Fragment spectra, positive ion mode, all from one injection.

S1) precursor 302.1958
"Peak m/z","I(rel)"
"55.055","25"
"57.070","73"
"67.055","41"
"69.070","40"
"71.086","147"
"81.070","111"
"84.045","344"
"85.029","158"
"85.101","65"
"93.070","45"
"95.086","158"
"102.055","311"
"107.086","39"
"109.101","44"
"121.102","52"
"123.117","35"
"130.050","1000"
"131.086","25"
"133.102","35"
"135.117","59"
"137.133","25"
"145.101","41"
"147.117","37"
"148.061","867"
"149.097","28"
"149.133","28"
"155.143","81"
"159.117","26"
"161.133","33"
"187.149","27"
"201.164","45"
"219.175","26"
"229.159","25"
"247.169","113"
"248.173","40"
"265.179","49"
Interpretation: [M+H]+ of C15H27NO5, probably Glu-C10:0, CCCCCCCCCC(=O)NC(CCC(=O)O)C(=O)O. Class: Carboxylic acids and derivatives. Retention 4.2 min.
Structure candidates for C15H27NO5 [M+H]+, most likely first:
- 0.73 Glu-C10:0, CCCCCCCCCC(=O)NC(CCC(=O)O)C(=O)O
- 0.27 something else
Annotated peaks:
- m/z 57.070 C4H9+
- m/z 67.055 C5H7+
- m/z 69.070 C5H9+
- m/z 71.086 C5H11+
- m/z 81.070 C6H9+
- m/z 84.045 C4H6NO+
- m/z 85.029 C4H5O2+
- m/z 85.101 C6H13+
- m/z 93.070 C7H9+
- m/z 95.086 C7H11+
- m/z 102.055 C4H8NO2+
- m/z 109.101 C8H13+ (loss of C7H15NO5)
- m/z 121.102 C9H13+ (loss of C6H15NO5)
- m/z 130.050 C5H8NO3+ (loss of C10H20O2)
- m/z 135.117 C10H15+ (loss of C5H13NO5)
- m/z 145.101 C11H13+ (loss of C4H15NO5)
- m/z 148.061 C5H10NO4+ (loss of C10H18O)
- m/z 155.143 C10H19O+ (loss of C5H9NO4)

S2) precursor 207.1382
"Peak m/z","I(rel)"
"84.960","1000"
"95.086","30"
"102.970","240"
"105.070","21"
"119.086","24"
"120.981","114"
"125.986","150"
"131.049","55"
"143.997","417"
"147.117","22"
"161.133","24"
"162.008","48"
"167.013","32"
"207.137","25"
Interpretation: Tentative composition C13H19O2+. This scan alone may not settle the call. Some main peaks are unassigned, so the spectrum may be mixed. Retention 4.3 min.

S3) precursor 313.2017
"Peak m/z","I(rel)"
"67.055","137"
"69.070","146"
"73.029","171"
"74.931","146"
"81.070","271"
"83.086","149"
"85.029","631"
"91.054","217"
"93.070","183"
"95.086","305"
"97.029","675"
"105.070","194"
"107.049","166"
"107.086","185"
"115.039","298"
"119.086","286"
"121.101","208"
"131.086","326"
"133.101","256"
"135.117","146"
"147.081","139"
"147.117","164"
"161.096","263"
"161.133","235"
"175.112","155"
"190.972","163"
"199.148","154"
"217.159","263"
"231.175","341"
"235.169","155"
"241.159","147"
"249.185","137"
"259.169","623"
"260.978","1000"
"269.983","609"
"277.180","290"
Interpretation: Tentative composition C17H29O5+. Retention 4.2 min.
Annotated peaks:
- m/z 67.055 C5H7+
- m/z 69.070 C5H9+
- m/z 73.029 C3H5O2+
- m/z 81.070 C6H9+
- m/z 83.086 C6H11+
- m/z 85.029 C4H5O2+
- m/z 91.054 C7H7+
- m/z 93.070 C7H9+
- m/z 95.086 C7H11+
- m/z 97.029 C5H5O2+
- m/z 105.070 C8H9+
- m/z 107.049 C7H7O+
- m/z 107.086 C8H11+
- m/z 115.039 C5H7O3+ (loss of C12H22O2)
- m/z 119.086 C9H11+ (loss of C8H18O5)
- m/z 121.101 C9H13+ (loss of C8H16O5)
- m/z 131.086 C10H11+ (loss of C7H18O5)
- m/z 133.101 C10H13+ (loss of C7H16O5)
- m/z 135.117 C10H15+ (loss of C7H14O5)
- m/z 147.081 C10H11O+ (loss of C7H18O4)
- m/z 147.117 C11H15+ (loss of C6H14O5)
- m/z 161.096 C11H13O+ (loss of C6H16O4)
- m/z 161.133 C12H17+ (loss of C5H12O5)
- m/z 199.148 C15H19+ (loss of C2H10O5)
- m/z 217.159 C15H21O+ (loss of C2H8O4)
- m/z 231.175 C16H23O+ (loss of CH6O4)
- m/z 235.169 C15H23O2+ (loss of C2H6O3)
- m/z 241.159 C17H21O+ (loss of H8O4)
- m/z 249.185 C16H25O2+ (loss of CH2O2 + H2O)
- m/z 259.169 C17H23O2+ (loss of 3 H2O)
- m/z 277.180 C17H25O3+ (loss of 2 H2O)

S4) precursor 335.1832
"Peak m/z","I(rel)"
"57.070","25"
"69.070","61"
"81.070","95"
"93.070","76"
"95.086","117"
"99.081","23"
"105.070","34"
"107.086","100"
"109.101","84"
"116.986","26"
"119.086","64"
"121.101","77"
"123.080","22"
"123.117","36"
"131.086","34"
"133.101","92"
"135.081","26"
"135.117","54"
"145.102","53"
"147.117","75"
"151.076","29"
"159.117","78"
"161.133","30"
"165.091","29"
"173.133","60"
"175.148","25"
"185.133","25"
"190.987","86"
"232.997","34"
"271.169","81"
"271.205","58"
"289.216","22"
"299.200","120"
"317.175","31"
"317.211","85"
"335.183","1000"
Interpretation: Likely formula C17H28O5 ([M+Na]+, ion C17H28NaO5+). Retention 4.2 min.
Annotated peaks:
- m/z 57.070 C4H9+
- m/z 69.070 C5H9+
- m/z 81.070 C6H9+
- m/z 93.070 C7H9+
- m/z 95.086 C7H11+
- m/z 99.081 C6H11O+
- m/z 105.070 C8H9+
- m/z 107.086 C8H11+
- m/z 109.101 C8H13+
- m/z 119.086 C9H11+
- m/z 121.101 C9H13+
- m/z 123.080 C8H11O+
- m/z 123.117 C9H15+
- m/z 131.086 C10H11+
- m/z 133.101 C10H13+
- m/z 135.081 C9H11O+
- m/z 135.117 C10H15+
- m/z 145.102 C11H13+ (loss of C6H15NaO5)
- m/z 147.117 C11H15+ (loss of C6H13NaO5)
- m/z 151.076 C9H11O2+ (loss of C8H17NaO3)
- m/z 159.117 C12H15+ (loss of C5H13NaO5)
- m/z 161.133 C12H17+ (loss of C5H11NaO5)
- m/z 165.091 C10H13O2+ (loss of C7H15NaO3)
- m/z 173.133 C13H17+ (loss of C4H11NaO5)
- m/z 175.148 C13H19+ (loss of C4H9NaO5)
- m/z 185.133 C14H17+ (loss of C3H11NaO5)
- m/z 335.183 C17H28NaO5+ (precursor)

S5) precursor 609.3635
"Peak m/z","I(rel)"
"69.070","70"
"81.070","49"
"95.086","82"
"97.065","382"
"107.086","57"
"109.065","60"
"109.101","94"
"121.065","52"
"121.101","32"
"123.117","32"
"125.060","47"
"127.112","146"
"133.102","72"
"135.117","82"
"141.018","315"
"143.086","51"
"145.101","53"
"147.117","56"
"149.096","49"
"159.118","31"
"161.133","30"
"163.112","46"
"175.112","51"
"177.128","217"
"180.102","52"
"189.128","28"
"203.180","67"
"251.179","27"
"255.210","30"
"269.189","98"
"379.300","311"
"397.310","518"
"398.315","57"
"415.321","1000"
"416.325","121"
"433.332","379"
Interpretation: Likely formula C33H52O10 ([M+H]+, ion C33H53O10+). Retention 4.2 min.
Annotated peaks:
- m/z 69.070 C5H9+
- m/z 81.070 C6H9+
- m/z 95.086 C7H11+
- m/z 97.065 C6H9O+
- m/z 107.086 C8H11+
- m/z 109.065 C7H9O+
- m/z 109.101 C8H13+
- m/z 121.065 C8H9O+
- m/z 125.060 C7H9O2+
- m/z 127.112 C8H15O+
- m/z 133.102 C10H13+
- m/z 135.117 C10H15+
- m/z 141.018 C6H5O4+
- m/z 143.086 C11H11+
- m/z 145.101 C11H13+
- m/z 147.117 C11H15+
- m/z 149.096 C10H13O+
- m/z 163.112 C11H15O+
- m/z 175.112 C12H15O+
- m/z 177.128 C12H17O+
- m/z 203.180 C15H23+
- m/z 269.189 C19H25O+
- m/z 379.300 C27H39O+
- m/z 397.310 C27H41O2+
- m/z 415.321 C27H43O3+ (loss of C6H10O7)
- m/z 433.332 C27H45O4+ (loss of C6H8O6)

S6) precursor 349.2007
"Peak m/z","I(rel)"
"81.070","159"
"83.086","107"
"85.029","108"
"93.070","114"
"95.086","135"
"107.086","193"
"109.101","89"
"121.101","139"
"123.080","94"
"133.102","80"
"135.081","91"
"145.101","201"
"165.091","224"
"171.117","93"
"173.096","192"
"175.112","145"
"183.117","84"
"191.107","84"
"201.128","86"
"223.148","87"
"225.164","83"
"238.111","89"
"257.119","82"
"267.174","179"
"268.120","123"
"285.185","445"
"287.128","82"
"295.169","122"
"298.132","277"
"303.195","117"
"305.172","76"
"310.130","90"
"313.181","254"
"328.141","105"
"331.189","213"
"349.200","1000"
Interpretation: Likely formula C20H28O5 ([M+H]+, ion C20H29O5+). Retention 4.2 min.
Annotated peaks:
- m/z 81.070 C6H9+
- m/z 83.086 C6H11+
- m/z 85.029 C4H5O2+
- m/z 93.070 C7H9+
- m/z 95.086 C7H11+
- m/z 107.086 C8H11+
- m/z 109.101 C8H13+
- m/z 121.101 C9H13+
- m/z 123.080 C8H11O+
- m/z 133.102 C10H13+
- m/z 135.081 C9H11O+
- m/z 145.101 C11H13+
- m/z 165.091 C10H13O2+ (loss of C10H16O3)
- m/z 171.117 C13H15+ (loss of C7H14O5)
- m/z 173.096 C12H13O+ (loss of C8H16O4)
- m/z 175.112 C12H15O+ (loss of C8H14O4)
- m/z 183.117 C14H15+ (loss of C6H14O5)
- m/z 191.107 C12H15O2+ (loss of C8H14O3)
- m/z 201.128 C14H17O+ (loss of C6H12O4)
- m/z 223.148 C17H19+ (loss of C3H10O5)
- m/z 225.164 C17H21+ (loss of C3H8O5)
- m/z 267.174 C19H23O+ (loss of CH6O4)
- m/z 285.185 C19H25O2+ (loss of CH2O2 + H2O)
- m/z 287.128 C17H19O4+ (loss of C3H10O)
- m/z 295.169 C20H23O2+ (loss of 3 H2O)
- m/z 303.195 C19H27O3+ (loss of CH2O2)
- m/z 313.181 C20H25O3+ (loss of 2 H2O)
- m/z 331.189 C20H27O4+ (loss of H2O)
- m/z 349.200 C20H29O5+ (precursor)

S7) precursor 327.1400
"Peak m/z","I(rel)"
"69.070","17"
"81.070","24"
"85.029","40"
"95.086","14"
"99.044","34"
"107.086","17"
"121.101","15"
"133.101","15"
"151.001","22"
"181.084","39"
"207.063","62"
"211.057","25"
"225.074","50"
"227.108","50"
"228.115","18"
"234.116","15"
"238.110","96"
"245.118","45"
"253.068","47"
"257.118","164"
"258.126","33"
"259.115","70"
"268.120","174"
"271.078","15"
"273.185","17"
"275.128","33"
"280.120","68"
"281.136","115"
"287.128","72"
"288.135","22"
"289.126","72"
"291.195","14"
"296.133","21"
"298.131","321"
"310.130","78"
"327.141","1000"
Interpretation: Tentative composition C14H24NaO7+. Another ion of the same compound would help confirm this. Retention 4.3 min.

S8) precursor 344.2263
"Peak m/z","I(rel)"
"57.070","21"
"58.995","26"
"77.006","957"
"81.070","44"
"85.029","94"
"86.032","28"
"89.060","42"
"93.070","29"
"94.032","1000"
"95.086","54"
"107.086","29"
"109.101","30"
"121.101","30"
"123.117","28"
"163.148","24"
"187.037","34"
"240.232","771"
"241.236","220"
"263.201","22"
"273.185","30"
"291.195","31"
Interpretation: Tentative composition C14H34NO8+. This scan alone may not settle the call. Some main peaks are unassigned, so the spectrum may be mixed. Retention 4.2 min.

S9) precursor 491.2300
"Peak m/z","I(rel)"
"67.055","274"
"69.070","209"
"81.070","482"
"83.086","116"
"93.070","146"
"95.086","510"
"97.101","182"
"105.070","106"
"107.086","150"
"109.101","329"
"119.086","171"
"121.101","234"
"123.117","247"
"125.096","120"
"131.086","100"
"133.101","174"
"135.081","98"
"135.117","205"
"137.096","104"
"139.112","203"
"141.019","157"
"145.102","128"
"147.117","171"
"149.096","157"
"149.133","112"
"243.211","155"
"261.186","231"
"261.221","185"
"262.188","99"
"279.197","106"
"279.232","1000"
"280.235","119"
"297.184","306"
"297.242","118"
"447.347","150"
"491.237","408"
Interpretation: Likely formula C26H34O9 ([M+H]+, ion C26H35O9+). This scan alone may not settle the call. Retention 4.2 min.
Structure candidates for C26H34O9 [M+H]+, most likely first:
- 0.35 4-Ketoretinoic acid glucuronide, CC(C=CC1=C(C)C(=O)CCC1(C)C)=CC=CC(C)=CC(=O)OC1OC(C(=O)O)C(O)C(O)C1O
- 0.08 4-Oxo-9-cis-retinoyl-beta-glucuronide, CC(C=CC1=C(C)CCC(=O)C1(C)C)=CC=CC(C)=CC(=O)OC1OC(C(=O)O)C(O)C(O)C1O
- 0.57 something else
Annotated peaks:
- m/z 67.055 C5H7+
- m/z 69.070 C5H9+
- m/z 81.070 C6H9+
- m/z 83.086 C6H11+
- m/z 93.070 C7H9+
- m/z 95.086 C7H11+
- m/z 97.101 C7H13+
- m/z 105.070 C8H9+
- m/z 107.086 C8H11+
- m/z 109.101 C8H13+
- m/z 119.086 C9H11+
- m/z 121.101 C9H13+
- m/z 123.117 C9H15+
- m/z 125.096 C8H13O+
- m/z 131.086 C10H11+
- m/z 133.101 C10H13+
- m/z 135.081 C9H11O+
- m/z 135.117 C10H15+
- m/z 137.096 C9H13O+
- m/z 139.112 C9H15O+
- m/z 141.019 C6H5O4+
- m/z 145.102 C11H13+
- m/z 147.117 C11H15+
- m/z 149.096 C10H13O+
- m/z 149.133 C11H17+
- m/z 243.211 C18H27+
- m/z 261.186 C17H25O2+
- m/z 261.221 C18H29O+
- m/z 279.197 C17H27O3+
- m/z 279.232 C18H31O2+
- m/z 297.184 C20H25O2+ (loss of C6H10O7)

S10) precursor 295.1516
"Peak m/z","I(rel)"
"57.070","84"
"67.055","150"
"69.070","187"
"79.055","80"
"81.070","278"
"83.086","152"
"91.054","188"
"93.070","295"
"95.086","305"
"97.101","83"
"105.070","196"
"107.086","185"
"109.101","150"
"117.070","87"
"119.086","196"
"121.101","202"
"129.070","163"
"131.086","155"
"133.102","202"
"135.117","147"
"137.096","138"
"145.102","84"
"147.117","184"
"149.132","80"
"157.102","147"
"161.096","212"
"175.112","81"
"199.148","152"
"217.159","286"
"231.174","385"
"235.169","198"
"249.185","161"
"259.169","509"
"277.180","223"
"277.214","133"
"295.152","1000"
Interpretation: Ion formula C14H24NaO5+; adduct and structure open. Another ion of the same compound would help confirm this. Retention 4.3 min.
Annotated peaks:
- m/z 57.070 C4H9+
- m/z 67.055 C5H7+
- m/z 69.070 C5H9+
- m/z 79.055 C6H7+
- m/z 81.070 C6H9+
- m/z 83.086 C6H11+
- m/z 91.054 C7H7+
- m/z 93.070 C7H9+
- m/z 95.086 C7H11+
- m/z 97.101 C7H13+ (loss of C7H11NaO5)
- m/z 105.070 C8H9+ (loss of C6H15NaO5)
- m/z 107.086 C8H11+ (loss of C6H13NaO5)
- m/z 109.101 C8H13+ (loss of C6H11NaO5)
- m/z 117.070 C9H9+ (loss of C5H15NaO5)
- m/z 119.086 C9H11+ (loss of C5H13NaO5)
- m/z 121.101 C9H13+ (loss of C5H11NaO5)
- m/z 129.070 C10H9+ (loss of C4H15NaO5)
- m/z 131.086 C10H11+ (loss of C4H13NaO5)
- m/z 133.102 C10H13+ (loss of C4H11NaO5)
- m/z 135.117 C10H15+ (loss of C4H9NaO5)
- m/z 137.096 C9H13O+ (loss of C5H11NaO4)
- m/z 145.102 C11H13+ (loss of C3H11NaO5)
- m/z 147.117 C11H15+ (loss of C3H9NaO5)
- m/z 149.132 C11H17+ (loss of C3H7NaO5)
- m/z 157.102 C12H13+ (loss of C2H11NaO5)
- m/z 161.096 C11H13O+ (loss of C3H11NaO4)
- m/z 175.112 C12H15O+ (loss of C2H9NaO4)
- m/z 295.152 C14H24NaO5+ (precursor)

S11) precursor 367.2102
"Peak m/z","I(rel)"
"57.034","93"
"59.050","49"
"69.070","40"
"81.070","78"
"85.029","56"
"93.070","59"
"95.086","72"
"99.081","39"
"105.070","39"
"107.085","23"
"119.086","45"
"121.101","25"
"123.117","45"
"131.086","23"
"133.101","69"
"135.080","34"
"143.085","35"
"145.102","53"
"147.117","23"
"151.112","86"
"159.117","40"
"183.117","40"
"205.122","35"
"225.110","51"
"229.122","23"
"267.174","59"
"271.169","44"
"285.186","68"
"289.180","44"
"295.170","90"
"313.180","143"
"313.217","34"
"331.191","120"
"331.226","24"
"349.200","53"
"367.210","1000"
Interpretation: Tentative composition C20H31O6+. Retention 4.2 min.
Annotated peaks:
- m/z 57.034 C3H5O+
- m/z 59.050 C3H7O+
- m/z 69.070 C5H9+
- m/z 81.070 C6H9+
- m/z 85.029 C4H5O2+
- m/z 93.070 C7H9+
- m/z 95.086 C7H11+
- m/z 99.081 C6H11O+
- m/z 105.070 C8H9+
- m/z 107.085 C8H11+
- m/z 119.086 C9H11+
- m/z 121.101 C9H13+
- m/z 123.117 C9H15+
- m/z 131.086 C10H11+
- m/z 133.101 C10H13+
- m/z 135.080 C9H11O+
- m/z 143.085 C11H11+
- m/z 145.102 C11H13+
- m/z 147.117 C11H15+
- m/z 151.112 C10H15O+
- m/z 159.117 C12H15+
- m/z 183.117 C14H15+ (loss of C6H16O6)
- m/z 205.122 C13H17O2+ (loss of C7H14O4)
- m/z 267.174 C19H23O+ (loss of CH8O5)
- m/z 271.169 C18H23O2+ (loss of C2H8O4)
- m/z 285.186 C19H25O2+ (loss of CH6O4)
- m/z 289.180 C18H25O3+ (loss of C2H6O3)
- m/z 295.170 C20H23O2+ (loss of H8O4)
- m/z 313.180 C20H25O3+ (loss of 3 H2O)
- m/z 331.191 C20H27O4+ (loss of 2 H2O)
- m/z 349.200 C20H29O5+ (loss of H2O)
- m/z 367.210 C20H31O6+ (precursor)

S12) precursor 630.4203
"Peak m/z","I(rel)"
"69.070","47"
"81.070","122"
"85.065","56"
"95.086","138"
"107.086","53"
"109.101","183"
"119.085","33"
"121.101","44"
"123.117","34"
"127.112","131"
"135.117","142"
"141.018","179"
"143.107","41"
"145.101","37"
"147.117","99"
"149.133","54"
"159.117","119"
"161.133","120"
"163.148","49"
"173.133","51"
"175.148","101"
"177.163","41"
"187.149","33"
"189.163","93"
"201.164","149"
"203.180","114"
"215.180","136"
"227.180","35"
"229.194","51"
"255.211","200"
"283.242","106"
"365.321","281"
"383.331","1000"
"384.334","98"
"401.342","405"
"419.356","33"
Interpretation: Likely formula C33H56O10 ([M+NH4]+, ion C33H60NO10+). Retention 4.2 min.
Annotated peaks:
- m/z 69.070 C5H9+
- m/z 81.070 C6H9+
- m/z 85.065 C5H9O+
- m/z 95.086 C7H11+
- m/z 107.086 C8H11+
- m/z 109.101 C8H13+
- m/z 121.101 C9H13+
- m/z 127.112 C8H15O+
- m/z 135.117 C10H15+
- m/z 141.018 C6H5O4+
- m/z 143.107 C8H15O2+
- m/z 147.117 C11H15+
- m/z 149.133 C11H17+
- m/z 159.117 C12H15+
- m/z 161.133 C12H17+
- m/z 163.148 C12H19+
- m/z 173.133 C13H17+
- m/z 175.148 C13H19+
- m/z 177.163 C13H21+
- m/z 189.163 C14H21+
- m/z 201.164 C15H21+
- m/z 203.180 C15H23+
- m/z 215.180 C16H23+
- m/z 229.194 C17H25+
- m/z 255.211 C19H27+
- m/z 283.242 C21H31+
- m/z 401.342 C27H45O2+

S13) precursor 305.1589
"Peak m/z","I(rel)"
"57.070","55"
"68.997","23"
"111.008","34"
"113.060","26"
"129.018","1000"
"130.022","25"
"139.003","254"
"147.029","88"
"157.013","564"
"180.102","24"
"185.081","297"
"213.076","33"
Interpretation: Tentatively 5-butoxy-3-butoxycarbonyl-3-hydroxy-5-oxopentanoic acid, CCCCOC(=O)CC(O)(CC(=O)O)C(=O)OCCCC or a related isomer (C14H24O7, [M+H]+). Class: Carboxylic acids and derivatives. Retention 4.3 min.
Structure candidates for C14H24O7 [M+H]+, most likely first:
- 0.36 5-butoxy-3-butoxycarbonyl-3-hydroxy-5-oxopentanoic acid, CCCCOC(=O)CC(O)(CC(=O)O)C(=O)OCCCC
- 0.22 1,3-Dibutyl citrate, CCCCOC(=O)CC(O)(CC(=O)OCCCC)C(=O)O
- 0.03 CCCCOC(=O)CC(O)(CC(=O)OCC)C(=O)OCC
- 0.39 something else
Annotated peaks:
- m/z 57.070 C4H9+
- m/z 129.018 C5H5O4+ (loss of C9H20O3)
- m/z 147.029 C5H7O5+ (loss of C9H18O2)
- m/z 157.013 C6H5O5+ (loss of C8H20O2)
- m/z 185.081 C9H13O4+ (loss of C5H12O3)

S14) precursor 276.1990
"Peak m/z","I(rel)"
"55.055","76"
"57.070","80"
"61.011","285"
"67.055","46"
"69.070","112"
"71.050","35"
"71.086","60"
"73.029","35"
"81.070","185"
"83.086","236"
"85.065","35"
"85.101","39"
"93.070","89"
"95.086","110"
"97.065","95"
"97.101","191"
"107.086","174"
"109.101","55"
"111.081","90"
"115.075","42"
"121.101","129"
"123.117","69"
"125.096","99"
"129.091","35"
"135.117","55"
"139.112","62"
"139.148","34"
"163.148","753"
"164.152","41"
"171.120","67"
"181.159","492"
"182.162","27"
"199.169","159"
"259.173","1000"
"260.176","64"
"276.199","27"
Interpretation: Precursor loses NH3 to 259.173. Candidate ion formulas, none certain: C14H30NO2S+ (100% of fragment height). Top candidate: [M+H]+ of C14H29NO2S. Under C14H30NO2S+: peaks explained: 259.173 C14H27O2S+, 199.169 C12H23O2+, 181.159 C12H21O+, 171.120 C10H19S+, 163.148 C12H19+, 139.112 C9H15O+, 135.117 C10H15+, 125.096 C8H13O+, 123.117 C9H15+, 121.101 C9H13+, 115.075 C6H11O2+, 111.081 C7H11O+, 109.101 C8H13+, 107.086 C8H11+, 97.101 C7H13+, 97.065 C6H9O+, 95.086 C7H11+, 93.070 C7H9+, 83.086 C6H11+, 81.070 C6H9+, 71.086 C5H11+, 69.070 C5H9+, 67.055 C5H7+, 61.011 C2H5S+, 57.070 C4H9+, 55.055 C4H7+. Retention 4.2 min.

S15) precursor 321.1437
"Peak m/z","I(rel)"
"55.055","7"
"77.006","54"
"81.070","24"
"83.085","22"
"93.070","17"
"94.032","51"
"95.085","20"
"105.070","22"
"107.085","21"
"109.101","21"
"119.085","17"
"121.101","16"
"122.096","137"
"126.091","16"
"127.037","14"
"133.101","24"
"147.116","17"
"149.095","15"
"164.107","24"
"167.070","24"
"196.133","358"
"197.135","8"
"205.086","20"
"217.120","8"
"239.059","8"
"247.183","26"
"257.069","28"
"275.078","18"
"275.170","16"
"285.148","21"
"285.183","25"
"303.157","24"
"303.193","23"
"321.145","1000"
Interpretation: Tentative composition C16H21N2O5+. The call may need more than this one scan. Retention 4.2 min.
Annotated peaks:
- m/z 81.070 C6H9+
- m/z 83.085 C6H11+
- m/z 93.070 C7H9+
- m/z 95.085 C7H11+
- m/z 105.070 C8H9+
- m/z 107.085 C8H11+
- m/z 109.101 C8H13+
- m/z 119.085 C9H11+
- m/z 121.101 C9H13+
- m/z 122.096 C8H12N+ (loss of C8H9NO5)
- m/z 126.091 C7H12NO+ (loss of C9H9NO4)
- m/z 133.101 C10H13+ (loss of C6H8N2O5)
- m/z 147.116 C11H15+ (loss of C5H6N2O5)
- m/z 149.095 C10H13O+ (loss of C6H8N2O4)
- m/z 164.107 C10H14NO+ (loss of C6H7NO4)
- m/z 167.070 C9H11O3+ (loss of C7H10N2O2)
- m/z 196.133 C11H18NO2+ (loss of C5H3NO3)
- m/z 205.086 C12H13O3+ (loss of C4H8N2O2)
- m/z 321.145 C16H21N2O5+ (precursor)

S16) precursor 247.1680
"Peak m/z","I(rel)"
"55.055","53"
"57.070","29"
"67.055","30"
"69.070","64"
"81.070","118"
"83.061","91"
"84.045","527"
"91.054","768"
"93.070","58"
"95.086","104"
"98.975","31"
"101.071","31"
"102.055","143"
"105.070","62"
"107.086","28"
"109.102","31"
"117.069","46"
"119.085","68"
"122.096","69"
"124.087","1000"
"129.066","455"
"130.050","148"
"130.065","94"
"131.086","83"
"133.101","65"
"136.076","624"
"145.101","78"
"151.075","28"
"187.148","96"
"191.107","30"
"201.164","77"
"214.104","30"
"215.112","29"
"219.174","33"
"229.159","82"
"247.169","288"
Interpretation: Tentative composition C16H23O2+. Retention 4.2 min.

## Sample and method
Organism or sample type: Homo sapiens
Acquired on: Q Exactive
Study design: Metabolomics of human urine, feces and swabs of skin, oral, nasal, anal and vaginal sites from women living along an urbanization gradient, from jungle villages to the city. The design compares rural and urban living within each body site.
Clinical group: healthy
Method: C18 positive ESI, Q Exactive
Material: urine
Extract: methanol
Project: Amerindians UrbanizationGradient
Accession: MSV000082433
